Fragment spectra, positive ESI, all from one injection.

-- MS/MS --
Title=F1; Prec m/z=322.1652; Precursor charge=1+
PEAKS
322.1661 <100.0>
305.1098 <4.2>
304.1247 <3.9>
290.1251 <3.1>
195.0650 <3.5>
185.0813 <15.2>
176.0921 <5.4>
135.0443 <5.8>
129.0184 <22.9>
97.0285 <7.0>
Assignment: Tentative composition C17H24NO5+. Eluted at 67 s.
Assigned peaks: 97.0285 C5H5O2+ | 129.0184 C5H5O4+ | 135.0443 C8H7O2+ | 176.0921 C7H14NO4+ | 185.0813 C9H13O4+ | 195.0650 C10H11O4+ | 322.1661 C17H24NO5+ (precursor)

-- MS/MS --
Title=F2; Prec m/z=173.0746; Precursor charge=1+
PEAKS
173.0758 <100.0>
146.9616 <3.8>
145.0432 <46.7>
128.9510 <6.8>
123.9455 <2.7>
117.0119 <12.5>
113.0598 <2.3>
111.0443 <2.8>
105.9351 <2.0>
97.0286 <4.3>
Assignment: Likely formula C7H12N2OS ([M+H]+, ion C7H13N2OS+). This scan alone may not settle the call. Eluted at 61 s.
Assigned peaks: 117.0119 C3H5N2OS+ (C4H8 lost) | 145.0432 C5H9N2OS+ (C2H4 lost) | 173.0758 C7H13N2OS+ (precursor)

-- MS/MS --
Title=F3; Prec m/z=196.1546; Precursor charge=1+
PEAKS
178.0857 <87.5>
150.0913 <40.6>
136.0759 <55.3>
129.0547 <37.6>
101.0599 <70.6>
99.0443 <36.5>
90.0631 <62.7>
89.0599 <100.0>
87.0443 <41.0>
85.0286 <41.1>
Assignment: Tentative composition C8H22NO4+. Eluted at 65 s.

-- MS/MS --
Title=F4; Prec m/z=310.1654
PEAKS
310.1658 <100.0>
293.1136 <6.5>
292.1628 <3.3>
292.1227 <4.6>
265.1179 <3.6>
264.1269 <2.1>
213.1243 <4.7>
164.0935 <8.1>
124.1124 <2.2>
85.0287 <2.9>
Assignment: The ion is C16H24NO5+. This ion alone may not settle the call. Eluted at 67 s.

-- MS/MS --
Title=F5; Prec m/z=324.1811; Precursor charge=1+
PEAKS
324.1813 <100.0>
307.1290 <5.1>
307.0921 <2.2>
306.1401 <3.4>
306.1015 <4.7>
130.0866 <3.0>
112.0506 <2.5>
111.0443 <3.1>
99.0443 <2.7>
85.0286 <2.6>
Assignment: Tentative composition C17H26NO5+. Eluted at 65 s.
Assigned peaks: 85.0286 C4H5O2+ | 99.0443 C5H7O2+ | 111.0443 C6H7O2+ | 130.0866 C6H12NO2+ | 324.1813 C17H26NO5+ (precursor)
Chance of each structure for C17H25NO5 [M+H]+: Alloxydim, C=CCON=C(CCC)C1=C(O)C(C(=O)OC)C(C)(C)CC1=O: 0.15 | none of these: 0.85

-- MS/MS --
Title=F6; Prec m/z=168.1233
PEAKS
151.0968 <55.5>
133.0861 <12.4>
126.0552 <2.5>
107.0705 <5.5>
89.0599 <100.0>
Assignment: Likely Triethylene glycol, OCCOCCOCCO (C6H14O4, [M+NH4]+). Eluted at 63 s.
Assigned peaks: 89.0599 C4H9O2+ (*CCOCCO) | 107.0705 C4H11O3+ (*OCCOCCO) | 133.0861 C6H13O3+ (H2O + NH3 lost) | 151.0968 C6H15O4+ (NH3 lost)
Chance of each structure for C6H14O4 [M+NH4]+: Triethylene glycol, OCCOCCOCCO: 0.81 | none of these: 0.19

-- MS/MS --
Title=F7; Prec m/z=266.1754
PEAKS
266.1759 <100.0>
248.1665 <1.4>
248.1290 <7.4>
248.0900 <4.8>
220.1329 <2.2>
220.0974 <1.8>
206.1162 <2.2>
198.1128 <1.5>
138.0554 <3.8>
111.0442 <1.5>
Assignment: The ion is C15H24NO3+. This scan alone may not settle the call. Eluted at 67 s.

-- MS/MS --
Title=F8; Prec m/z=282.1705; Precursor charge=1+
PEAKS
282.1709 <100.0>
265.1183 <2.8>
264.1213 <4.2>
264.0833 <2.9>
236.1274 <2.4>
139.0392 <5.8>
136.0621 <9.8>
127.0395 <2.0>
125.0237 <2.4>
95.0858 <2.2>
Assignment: Tentative composition C15H24NO4+. This scan alone may not settle the call. Eluted at 61 s.

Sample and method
Source given for the study: environmental samples
MS platform: Q Exactive
Study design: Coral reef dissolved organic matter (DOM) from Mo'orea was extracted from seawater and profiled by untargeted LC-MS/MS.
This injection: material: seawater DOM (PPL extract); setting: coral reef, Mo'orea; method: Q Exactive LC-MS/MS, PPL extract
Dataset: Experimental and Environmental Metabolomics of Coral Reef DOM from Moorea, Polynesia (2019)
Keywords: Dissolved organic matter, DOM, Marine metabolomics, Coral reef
